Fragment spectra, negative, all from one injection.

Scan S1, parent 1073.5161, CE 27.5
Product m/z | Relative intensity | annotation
1073.517 | 1.000 | C52H81O23- precursor
941.475 | 0.225 | C47H73O19-
779.420 | 0.032 | 
617.370 | 0.050 | C35H53O9-
571.364 | 0.011 | 
569.350 | 0.009 | 
485.328 | 0.040 | C30H45O5-
439.322 | 0.010 | C29H43O3-
437.308 | 0.017 | C29H41O3-
275.077 | 0.016 | C11H15O8-
161.046 | 0.033 | C6H9O5-
131.035 | 0.029 | C5H7O4-
125.024 | 0.009 | C6H5O3-
119.035 | 0.022 | C4H7O4-
113.024 | 0.115 | C5H5O3-
101.024 | 0.131 | C4H5O3-
99.009 | 0.019 | C4H3O3-
95.014 | 0.016 | C5H3O2-
89.024 | 0.062 | C3H5O3-
87.009 | 0.016 | C3H3O3-
85.029 | 0.139 | C4H5O2-
83.014 | 0.026 | C4H3O2-
Assignment: Tentatively CC1(C=O)CCC23C(=O)OC4(CCC5C6(C)CCC(OC7OCC(OC8OC(CO)C(O)C(O)C8OC8OCC(O)C(O)C8O)C(O)C7OC7OC(CO)C(O)C(O)C7O)C(C)(C)C6CCC5(C)C4(C)CC2O)C3C1 or a related isomer (C52H82O23, [M-H]-). Confidence 0.63.
Candidates for C52H82O23 [M-H]-, with the chance of each: 0.63 CC1(C=O)CCC23C(=O)OC4(CCC5C6(C)CCC(OC7OCC(OC8OC(CO)C(O)C(O)C8OC8OCC(O)C(O)C8O)C(O)C7OC7OC(CO)C(O)C(O)C7O)C(C)(C)C6CCC5(C)C4(C)CC2O)C3C1 | 0.04 CC1CC2(CC(C)C3(CCC4(C)C5=C(CCC43C)C3(C)CCC(OC4OC(COC6OCC(O)C(O)C6OC6OC(CO)C(O)C(O)C6OC6OCC(O)(CO)C6O)C(O)C(O)C4O)C(C)(CO)C3CC5)O2)OC1=O | 0.33 not listed

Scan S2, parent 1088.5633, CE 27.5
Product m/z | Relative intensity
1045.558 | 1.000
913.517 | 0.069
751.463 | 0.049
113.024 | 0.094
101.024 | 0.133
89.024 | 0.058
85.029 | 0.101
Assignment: Losses from the precursor: HNCO to 1045.558. Fragments with one fitting formula: 113.024 C5H5O3-, 101.024 C4H5O3-, 89.024 C3H5O3-, 85.029 C4H5O2-.

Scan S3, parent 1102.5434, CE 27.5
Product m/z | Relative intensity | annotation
1059.538 | 1.000 | C52H83O22-
927.496 | 0.067 | C47H75O18-
113.024 | 0.072 | C5H5O3-
101.024 | 0.103 | C4H5O3-
85.029 | 0.087 | C4H5O2-
Assignment: Tentative composition C53H84NO23-. Confidence 0.64.

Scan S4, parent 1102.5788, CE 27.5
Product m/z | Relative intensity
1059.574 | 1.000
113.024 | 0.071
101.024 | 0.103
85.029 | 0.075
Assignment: Losses from the precursor: HNCO to 1059.574. Fragments with one fitting formula: 113.024 C5H5O3-, 101.024 C4H5O3-, 85.029 C4H5O2-.

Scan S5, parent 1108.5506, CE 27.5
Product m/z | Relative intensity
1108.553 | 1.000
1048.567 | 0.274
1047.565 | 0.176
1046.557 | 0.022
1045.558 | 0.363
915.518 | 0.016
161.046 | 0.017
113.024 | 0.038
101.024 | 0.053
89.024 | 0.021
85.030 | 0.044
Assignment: Fragments with one fitting formula: 113.024 C5H5O3-, 101.024 C4H5O3-, 89.024 C3H5O3-, 85.030 C4H5O2-.

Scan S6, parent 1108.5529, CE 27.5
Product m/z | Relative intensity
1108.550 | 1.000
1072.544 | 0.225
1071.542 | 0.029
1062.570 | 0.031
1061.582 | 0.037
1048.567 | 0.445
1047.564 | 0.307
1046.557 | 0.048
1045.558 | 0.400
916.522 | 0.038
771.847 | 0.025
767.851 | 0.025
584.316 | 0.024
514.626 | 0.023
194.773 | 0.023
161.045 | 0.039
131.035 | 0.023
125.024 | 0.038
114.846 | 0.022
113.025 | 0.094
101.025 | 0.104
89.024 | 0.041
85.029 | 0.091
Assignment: Fragments with one fitting formula: 131.035 C5H7O4-, 125.024 C6H5O3-, 113.025 C5H5O3-, 101.025 C4H5O3-, 89.024 C3H5O3-, 85.029 C4H5O2-. Often a marker: 113.025 (hexuronic acid or hexose fragment); isomers are possible.

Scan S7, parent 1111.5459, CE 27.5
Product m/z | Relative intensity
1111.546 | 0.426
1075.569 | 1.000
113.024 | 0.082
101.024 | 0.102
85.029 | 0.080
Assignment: Losses from the precursor: HCl to 1075.569. Fragments with one fitting formula: 113.024 C5H5O3-, 101.024 C4H5O3-, 85.029 C4H5O2-.

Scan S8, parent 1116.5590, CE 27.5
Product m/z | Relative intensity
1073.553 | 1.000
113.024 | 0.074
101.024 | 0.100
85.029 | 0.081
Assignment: Losses from the precursor: HNCO to 1073.553. Fragments with one fitting formula: 113.024 C5H5O3-, 101.024 C4H5O3-, 85.029 C4H5O2-.

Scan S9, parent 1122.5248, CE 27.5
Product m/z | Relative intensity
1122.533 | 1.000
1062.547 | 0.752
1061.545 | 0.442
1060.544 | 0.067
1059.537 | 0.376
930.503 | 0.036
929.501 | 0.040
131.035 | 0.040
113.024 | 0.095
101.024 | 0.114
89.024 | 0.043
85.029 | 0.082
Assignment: Fragments with one fitting formula: 131.035 C5H7O4-, 113.024 C5H5O3-, 101.024 C4H5O3-, 89.024 C3H5O3-, 85.029 C4H5O2-.

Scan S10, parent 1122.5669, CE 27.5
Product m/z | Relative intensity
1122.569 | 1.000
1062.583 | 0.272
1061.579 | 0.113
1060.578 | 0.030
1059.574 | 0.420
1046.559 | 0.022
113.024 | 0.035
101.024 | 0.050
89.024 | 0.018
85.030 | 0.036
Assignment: Fragments with one fitting formula: 113.024 C5H5O3-, 101.024 C4H5O3-, 85.030 C4H5O2-.

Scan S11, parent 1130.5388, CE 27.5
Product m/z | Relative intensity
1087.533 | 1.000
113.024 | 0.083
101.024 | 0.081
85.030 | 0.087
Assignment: Losses from the precursor: HNCO to 1087.533. Fragments with one fitting formula: 113.024 C5H5O3-, 101.024 C4H5O3-, 85.030 C4H5O2-.

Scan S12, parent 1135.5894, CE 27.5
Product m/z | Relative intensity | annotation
1075.568 | 1.000 | C53H87O22-
113.024 | 0.069 | C5H5O3-
101.024 | 0.088 | C4H5O3-
89.024 | 0.040 | C3H5O3-
85.029 | 0.078 | C4H5O2-
Assignment: Tentative composition C55H91O24-. Confidence 0.81.

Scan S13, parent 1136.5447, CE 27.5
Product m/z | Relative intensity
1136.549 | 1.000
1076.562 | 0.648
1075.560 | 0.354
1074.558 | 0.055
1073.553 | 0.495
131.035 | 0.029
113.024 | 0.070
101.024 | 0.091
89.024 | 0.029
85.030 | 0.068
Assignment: Fragments with one fitting formula: 113.024 C5H5O3-, 101.024 C4H5O3-, 85.030 C4H5O2-.

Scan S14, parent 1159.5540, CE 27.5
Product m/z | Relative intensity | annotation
1115.564 | 1.000 | C55H87O23-
1073.553 | 0.284 | C53H85O22-
1055.542 | 0.187 | C53H83O21-
927.494 | 0.051 | C47H75O18-
113.024 | 0.104 | C5H5O3-
101.024 | 0.129 | C4H5O3-
89.024 | 0.044 | C3H5O3-
85.029 | 0.115 | C4H5O2-
Assignment: Tentative composition C56H87O25-. Confidence 0.86.

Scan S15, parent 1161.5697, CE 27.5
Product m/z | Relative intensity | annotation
1075.556 | 0.050 | 
1073.553 | 1.000 | C53H85O22-
113.024 | 0.066 | C5H5O3-
101.024 | 0.102 | C4H5O3-
87.009 | 0.102 | C3H3O3-
85.030 | 0.068 | C4H5O2-
85.004 | 0.136 | 
84.951 | 0.054 | 
Assignment: Tentative composition C56H89O25-. Confidence 0.89.

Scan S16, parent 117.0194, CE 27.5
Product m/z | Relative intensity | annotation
117.019 | 0.160 | C4H5O4- precursor
99.009 | 0.078 | C4H3O3-
73.029 | 1.000 | C3H5O2-
Assignment: Likely Succinic acid, O=C(O)CCC(=O)O (C4H6O4, [M-H]-). Confidence 0.73.
Candidates for C4H6O4 [M-H]-, with the chance of each: 0.73 Succinic acid, O=C(O)CCC(=O)O | 0.27 not listed

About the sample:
Organism listed for the study: Ardisia japonica
Instrument: Q Exactive
Study: Reference metabolome of Ardisia japonica, several tissues, redundant spectra removed
